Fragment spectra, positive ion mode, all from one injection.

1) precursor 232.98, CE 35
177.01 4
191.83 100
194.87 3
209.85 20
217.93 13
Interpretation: Reads as inorganic or metal-containing ion. This scan alone may not settle the call. Retention time: 612 s.

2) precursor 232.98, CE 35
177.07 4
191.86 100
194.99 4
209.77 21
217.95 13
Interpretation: Reads as inorganic or metal-containing ion. This scan alone may not settle the call. Retention time: 605 s.

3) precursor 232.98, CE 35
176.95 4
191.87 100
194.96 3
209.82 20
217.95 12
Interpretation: Reads as inorganic or metal-containing ion. This scan alone may not settle the call. Retention time: 602 s.

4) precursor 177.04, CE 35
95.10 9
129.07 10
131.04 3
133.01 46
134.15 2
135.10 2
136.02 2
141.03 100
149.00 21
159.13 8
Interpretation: Tentative composition C6H9O6+. This scan alone may not settle the call. Retention time: 598 s.

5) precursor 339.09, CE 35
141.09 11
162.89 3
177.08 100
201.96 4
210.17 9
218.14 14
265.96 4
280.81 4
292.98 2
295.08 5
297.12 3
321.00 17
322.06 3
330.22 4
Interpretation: Tentatively ascorbyl glucoside, O=C1OC(C(O)CO)C(O)=C1OC1OC(CO)C(O)C(O)C1O or a related isomer (C12H18O11, [M+H]+). This scan alone may not settle the call. Retention time: 593 s.
Structure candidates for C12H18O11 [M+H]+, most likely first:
  ascorbyl glucoside, O=C1OC(C(O)CO)C(O)=C1OC1OC(CO)C(O)C(O)C1O 51%
  something else 49%

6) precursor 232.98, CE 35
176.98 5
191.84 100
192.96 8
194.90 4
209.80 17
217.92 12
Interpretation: Reads as inorganic or metal-containing ion. This scan alone may not settle the call. Retention time: 619 s.

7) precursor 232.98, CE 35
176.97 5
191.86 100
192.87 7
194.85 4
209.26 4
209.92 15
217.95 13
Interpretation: Reads as inorganic or metal-containing ion. This scan alone may not settle the call. Retention time: 614 s.

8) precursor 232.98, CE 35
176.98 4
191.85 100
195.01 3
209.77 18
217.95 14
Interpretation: Reads as inorganic or metal-containing ion. This scan alone may not settle the call. Retention time: 609 s.

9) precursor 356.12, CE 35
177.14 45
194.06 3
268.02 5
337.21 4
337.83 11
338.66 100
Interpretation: Tentative composition C12H22NO11+. This ion alone may not settle the call. Retention time: 597 s.

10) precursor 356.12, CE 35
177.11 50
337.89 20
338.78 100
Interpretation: Tentative composition C12H22NO11+. This ion alone may not settle the call. Retention time: 595 s.

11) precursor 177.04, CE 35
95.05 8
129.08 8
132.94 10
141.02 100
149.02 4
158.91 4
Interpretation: Tentative composition C6H9O6+. Retention time: 595 s.

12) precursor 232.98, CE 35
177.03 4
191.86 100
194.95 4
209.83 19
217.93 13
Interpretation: Reads as inorganic or metal-containing ion. This scan alone may not settle the call. Retention time: 607 s.

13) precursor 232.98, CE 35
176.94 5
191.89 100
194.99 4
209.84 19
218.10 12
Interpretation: Reads as inorganic or metal-containing ion. This scan alone may not settle the call. Retention time: 600 s.

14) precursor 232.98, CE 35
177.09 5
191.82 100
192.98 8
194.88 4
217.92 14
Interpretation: Reads as inorganic or metal-containing ion. This scan alone may not settle the call. Retention time: 616 s.

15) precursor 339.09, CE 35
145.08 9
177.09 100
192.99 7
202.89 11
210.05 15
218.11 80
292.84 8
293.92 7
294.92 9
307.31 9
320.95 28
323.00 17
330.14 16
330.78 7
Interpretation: Ion formula C12H19O11+; adduct and structure open. This scan alone may not settle the call. Retention time: 596 s.

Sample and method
Listed for the study as a whole: Physcomitrium patens, blank sample
Instrument: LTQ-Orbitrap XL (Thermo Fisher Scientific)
Sample: tissue: gametophore; treatment: control; strain: Gransden; organism: Physcomitrium patens
Project: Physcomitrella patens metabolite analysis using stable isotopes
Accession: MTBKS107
